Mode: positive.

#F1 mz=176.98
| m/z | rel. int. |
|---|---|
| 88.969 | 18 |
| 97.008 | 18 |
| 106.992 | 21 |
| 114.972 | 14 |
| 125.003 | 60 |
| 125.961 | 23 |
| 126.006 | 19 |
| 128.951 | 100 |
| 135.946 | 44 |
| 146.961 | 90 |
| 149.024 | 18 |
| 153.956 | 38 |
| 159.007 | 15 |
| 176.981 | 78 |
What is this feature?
Likely inorganic or metal-containing ion. Estimated probability 0.80. It comes off at 843 s.

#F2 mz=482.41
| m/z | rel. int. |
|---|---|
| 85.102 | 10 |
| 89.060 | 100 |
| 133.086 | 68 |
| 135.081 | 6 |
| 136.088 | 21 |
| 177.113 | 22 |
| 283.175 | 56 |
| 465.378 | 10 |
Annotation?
Small ions: 135.081 C9H11O+, 133.086 C6H13O3+, 89.060 C4H9O2+, 85.102 C6H13+. It comes off at 662 s.

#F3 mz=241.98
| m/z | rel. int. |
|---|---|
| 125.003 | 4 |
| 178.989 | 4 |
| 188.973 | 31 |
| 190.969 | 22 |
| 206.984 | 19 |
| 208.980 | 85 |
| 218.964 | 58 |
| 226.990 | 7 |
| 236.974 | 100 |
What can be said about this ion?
Likely inorganic or metal-containing ion. Estimated probability 0.80. It comes off at 797 s.

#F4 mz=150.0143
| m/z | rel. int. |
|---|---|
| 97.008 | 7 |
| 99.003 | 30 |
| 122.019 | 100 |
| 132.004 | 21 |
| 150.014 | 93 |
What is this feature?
Not annotated. It comes off at 881 s.

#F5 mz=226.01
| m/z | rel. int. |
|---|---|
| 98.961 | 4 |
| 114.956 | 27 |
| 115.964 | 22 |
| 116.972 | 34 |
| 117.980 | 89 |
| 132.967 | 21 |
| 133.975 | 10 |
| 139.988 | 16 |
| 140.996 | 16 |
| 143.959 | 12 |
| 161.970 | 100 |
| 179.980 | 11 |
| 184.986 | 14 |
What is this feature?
Likely inorganic or metal-containing ion. Estimated probability 0.80. It comes off at 786 s.

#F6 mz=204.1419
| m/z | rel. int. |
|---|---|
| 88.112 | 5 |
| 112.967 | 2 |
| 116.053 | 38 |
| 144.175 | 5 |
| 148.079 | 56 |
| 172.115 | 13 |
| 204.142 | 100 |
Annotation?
Small ions: 144.175 C9H22N+, 88.112 C5H14N+. It comes off at 639 s.

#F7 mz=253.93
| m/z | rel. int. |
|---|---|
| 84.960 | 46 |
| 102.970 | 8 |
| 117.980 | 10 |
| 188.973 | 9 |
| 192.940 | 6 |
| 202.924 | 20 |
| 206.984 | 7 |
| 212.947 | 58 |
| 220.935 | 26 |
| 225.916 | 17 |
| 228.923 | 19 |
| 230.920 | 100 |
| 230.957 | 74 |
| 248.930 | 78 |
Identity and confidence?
Likely inorganic or metal-containing ion. Estimated probability 0.80. It comes off at 788 s.

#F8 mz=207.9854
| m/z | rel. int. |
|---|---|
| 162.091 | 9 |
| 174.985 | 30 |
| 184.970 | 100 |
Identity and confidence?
Likely inorganic or metal-containing ion. Estimated probability 0.65. It comes off at 900 s.

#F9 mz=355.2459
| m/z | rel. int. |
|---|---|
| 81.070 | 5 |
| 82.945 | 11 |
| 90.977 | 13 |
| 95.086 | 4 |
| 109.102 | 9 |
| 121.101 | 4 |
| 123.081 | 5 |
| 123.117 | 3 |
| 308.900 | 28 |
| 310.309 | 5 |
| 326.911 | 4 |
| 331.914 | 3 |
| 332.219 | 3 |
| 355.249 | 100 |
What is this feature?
Small ions: 123.117 C9H15+, 123.081 C8H11O+, 121.101 C9H13+, 109.102 C8H13+, 95.086 C7H11+, 81.070 C6H9+. It comes off at 639 s.

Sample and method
Instrument: Q-Exactive
Material: culture dissolved organic matter
Extract: filtered (DOM)
Run type: medium control
Project: Pseudonitzschia Metabolomes
Tags: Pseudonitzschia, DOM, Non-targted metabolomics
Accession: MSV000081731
